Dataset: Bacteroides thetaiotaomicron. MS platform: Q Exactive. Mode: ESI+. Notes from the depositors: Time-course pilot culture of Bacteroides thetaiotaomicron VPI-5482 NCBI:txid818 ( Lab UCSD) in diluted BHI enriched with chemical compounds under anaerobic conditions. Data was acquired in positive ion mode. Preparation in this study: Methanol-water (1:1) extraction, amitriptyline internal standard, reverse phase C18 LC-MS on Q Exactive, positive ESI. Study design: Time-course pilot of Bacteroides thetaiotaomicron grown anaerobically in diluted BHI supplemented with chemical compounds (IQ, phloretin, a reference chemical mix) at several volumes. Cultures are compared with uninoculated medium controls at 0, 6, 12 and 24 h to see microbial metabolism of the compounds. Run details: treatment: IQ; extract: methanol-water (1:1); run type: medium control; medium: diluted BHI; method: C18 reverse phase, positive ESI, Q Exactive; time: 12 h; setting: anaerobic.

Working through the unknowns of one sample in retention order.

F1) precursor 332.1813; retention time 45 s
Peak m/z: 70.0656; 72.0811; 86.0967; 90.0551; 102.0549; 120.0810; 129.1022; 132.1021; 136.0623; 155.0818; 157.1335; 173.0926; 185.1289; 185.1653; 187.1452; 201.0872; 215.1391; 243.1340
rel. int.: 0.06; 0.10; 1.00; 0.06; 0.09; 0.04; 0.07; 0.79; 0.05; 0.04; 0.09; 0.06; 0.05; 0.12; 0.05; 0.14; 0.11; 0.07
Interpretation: Tentatively Ala-Glu-Ile, CCC(C)C(NC(=O)C(CCC(=O)O)NC(=O)C(C)N)C(=O)O or a related isomer (C14H25N3O6, [M+H]+).
Structure candidates for C14H25N3O6 [M+H]+, most likely first: 6% Glu-Ala-Ile, CCC(C)C(NC(=O)C(C)NC(=O)C(N)CCC(=O)O)C(=O)O | 5% Ala-Glu-Ile, CCC(C)C(NC(=O)C(CCC(=O)O)NC(=O)C(C)N)C(=O)O | 89% none of these
Peaks: 243.1340 C11H19N2O4+ | 215.1391 C10H19N2O3+ | 201.0872 C8H13N2O4+ | 187.1452 C9H19N2O2+ | 185.1653 C10H21N2O+ | 185.1289 C9H17N2O2+ | 173.0926 C7H13N2O3+ | 157.1335 C8H17N2O+ | 155.0818 C7H11N2O2+ | 132.1021 C6H14NO2+ | 129.1022 C6H13N2O+ | 102.0549 C4H8NO2+ | 90.0551 C3H8NO2+ | 86.0967 C5H12N+ | 72.0811 C4H10N+ | 70.0656 C4H8N+

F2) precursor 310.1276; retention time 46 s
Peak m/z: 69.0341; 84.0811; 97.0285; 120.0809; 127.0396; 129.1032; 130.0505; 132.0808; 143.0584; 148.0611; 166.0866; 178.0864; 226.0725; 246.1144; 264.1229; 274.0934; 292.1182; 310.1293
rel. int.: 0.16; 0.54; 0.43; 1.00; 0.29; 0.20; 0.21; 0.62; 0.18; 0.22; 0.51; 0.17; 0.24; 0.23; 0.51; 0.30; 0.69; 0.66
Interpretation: Ion formula probably C15H20NO6+.
Peaks: 310.1293 C15H20NO6+ precursor | 292.1182 C15H18NO5+ | 264.1229 C14H18NO4+ | 178.0864 C10H12NO2+ | 166.0866 C9H12NO2+ | 148.0611 C5H10NO4+ | 132.0808 C9H10N+ | 130.0505 C5H8NO3+ | 127.0396 C6H7O3+ | 120.0809 C8H10N+ | 97.0285 C5H5O2+ | 84.0811 C5H10N+ | 69.0341 C4H5O+

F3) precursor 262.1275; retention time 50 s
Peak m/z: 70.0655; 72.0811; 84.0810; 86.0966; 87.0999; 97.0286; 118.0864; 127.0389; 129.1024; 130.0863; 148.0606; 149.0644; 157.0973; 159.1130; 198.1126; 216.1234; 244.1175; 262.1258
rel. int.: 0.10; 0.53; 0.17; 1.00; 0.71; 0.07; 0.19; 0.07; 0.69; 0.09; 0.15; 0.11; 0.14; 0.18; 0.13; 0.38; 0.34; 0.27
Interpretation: Precursor loses H2O to 244.1175. Low-mass fragments fit 159.1130 C7H15N2O2+, 157.0973 C7H13N2O2+, 148.0606 C5H10NO4+, 130.0863 C6H12NO2+, 129.1024 C6H13N2O+, 127.0389 C6H7O3+, 118.0864 C5H12NO2+, 97.0286 C5H5O2+, 86.0966 C5H12N+, 84.0810 C5H10N+, 72.0811 C4H10N+, 70.0655 C4H8N+. No formula scored well. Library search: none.

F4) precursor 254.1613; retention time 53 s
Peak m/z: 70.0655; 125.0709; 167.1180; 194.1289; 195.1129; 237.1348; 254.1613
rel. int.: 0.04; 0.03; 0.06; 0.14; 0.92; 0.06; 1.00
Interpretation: Tentatively Verpacamide A, NC(N)=NCCCC1NC(=O)C2CCCN2C1=O or a related isomer (C11H19N5O2, [M+H]+). Class: Carboxylic acids and derivatives.
Structure candidates for C11H19N5O2 [M+H]+, most likely first: 60% Verpacamide A, NC(N)=NCCCC1NC(=O)C2CCCN2C1=O | 40% none of these
Peaks: 254.1613 C11H20N5O2+ precursor | 237.1348 C11H17N4O2+ | 195.1129 C10H15N2O2+ | 194.1289 C10H16N3O+ | 167.1180 C9H15N2O+ | 70.0655 C4H8N+

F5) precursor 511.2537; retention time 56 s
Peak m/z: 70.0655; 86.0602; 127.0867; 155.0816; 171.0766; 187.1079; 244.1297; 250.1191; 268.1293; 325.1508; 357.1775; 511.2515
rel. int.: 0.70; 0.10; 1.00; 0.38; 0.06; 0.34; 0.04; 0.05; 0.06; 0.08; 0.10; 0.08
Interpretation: Tentatively CC(NC(=O)C1CCCN1C(=O)CNC(=O)C1CC(O)CN1C(=O)C1CCCN1C(=O)CN)C(=O)O or a related isomer (C22H34N6O8, [M+H]+). Class: Polypeptides.
Structure candidates for C22H34N6O8 [M+H]+, most likely first: 65% CC(NC(=O)C1CCCN1C(=O)CNC(=O)C1CC(O)CN1C(=O)C1CCCN1C(=O)CN)C(=O)O | 35% none of these
Peaks: 511.2515 C22H35N6O8+ precursor | 357.1775 C15H25N4O6+ | 325.1508 C14H21N4O5+ | 268.1293 C12H18N3O4+ | 250.1191 C12H16N3O3+ | 244.1297 C10H18N3O4+ | 187.1079 C8H15N2O3+ | 171.0766 C7H11N2O3+ | 155.0816 C7H11N2O2+ | 127.0867 C6H11N2O+ | 86.0602 C4H8NO+ | 70.0655 C4H8N+

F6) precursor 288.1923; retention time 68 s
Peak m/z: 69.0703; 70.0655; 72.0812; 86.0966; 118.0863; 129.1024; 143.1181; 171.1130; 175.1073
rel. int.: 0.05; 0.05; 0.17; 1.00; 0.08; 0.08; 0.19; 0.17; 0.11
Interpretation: Tentatively Ile-Gly-Val, CCC(C)C(N)C(=O)NCC(=O)NC(C(=O)O)C(C)C or a related isomer (C13H25N3O4, [M+H]+). Class: Polypeptides.
Structure candidates for C13H25N3O4 [M+H]+, most likely first: 57% Ile-Gly-Val, CCC(C)C(N)C(=O)NCC(=O)NC(C(=O)O)C(C)C | 6% Leu-Gly-Val, CC(C)CC(N)C(=O)NCC(=O)NC(C(=O)O)C(C)C | 37% none of these
Peaks: 175.1073 C7H15N2O3+ | 171.1130 C8H15N2O2+ | 143.1181 C7H15N2O+ | 129.1024 C6H13N2O+ | 118.0863 C5H12NO2+ | 86.0966 C5H12N+ | 72.0812 C4H10N+ | 70.0655 C4H8N+ | 69.0703 C5H9+

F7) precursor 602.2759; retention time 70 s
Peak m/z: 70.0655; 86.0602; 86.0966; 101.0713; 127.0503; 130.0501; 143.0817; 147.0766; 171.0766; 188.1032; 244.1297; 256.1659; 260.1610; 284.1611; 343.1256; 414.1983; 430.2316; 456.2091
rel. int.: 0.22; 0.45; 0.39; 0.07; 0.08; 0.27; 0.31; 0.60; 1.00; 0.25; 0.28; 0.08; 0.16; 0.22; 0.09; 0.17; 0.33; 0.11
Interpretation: Low-mass fragments fit 171.0766 C7H11N2O3+, 147.0766 C5H11N2O3+, 143.0817 C6H11N2O2+, 130.0501 C5H8NO3+, 127.0503 C5H7N2O2+, 101.0713 C4H9N2O+, 86.0966 C5H12N+, 86.0602 C4H8NO+, 70.0655 C4H8N+. No formula scored well. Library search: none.

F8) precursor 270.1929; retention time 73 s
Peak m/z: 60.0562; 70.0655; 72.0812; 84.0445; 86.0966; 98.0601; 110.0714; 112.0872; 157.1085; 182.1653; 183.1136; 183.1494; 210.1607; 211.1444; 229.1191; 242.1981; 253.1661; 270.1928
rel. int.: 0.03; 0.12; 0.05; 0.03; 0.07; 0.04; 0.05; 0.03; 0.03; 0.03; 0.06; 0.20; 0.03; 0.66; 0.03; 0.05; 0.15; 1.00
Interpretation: Tentatively cyclo(L-Leu-Arg), CC(C)CC1NC(=O)C(CCCNC(=N)N)NC1=O or a related isomer (C12H23N5O2, [M+H]+). Class: Carboxylic acids and derivatives.
Structure candidates for C12H23N5O2 [M+H]+, most likely first: 36% cyclo(L-Leu-Arg), CC(C)CC1NC(=O)C(CCCNC(=N)N)NC1=O | 8% CCC(C)C1NC(=O)C(CCCNC(=N)N)NC1=O (in silico) | 56% none of these
Peaks: 270.1928 C12H24N5O2+ precursor | 253.1661 C12H21N4O2+ | 242.1981 C11H24N5O+ | 211.1444 C11H19N2O2+ | 210.1607 C11H20N3O+ | 183.1494 C10H19N2O+ | 183.1136 C9H15N2O2+ | 182.1653 C10H20N3+ | 157.1085 C6H13N4O+ | 110.0714 C5H8N3+ | 98.0601 C5H8NO+ | 86.0966 C5H12N+ | 84.0445 C4H6NO+ | 72.0812 C4H10N+ | 70.0655 C4H8N+
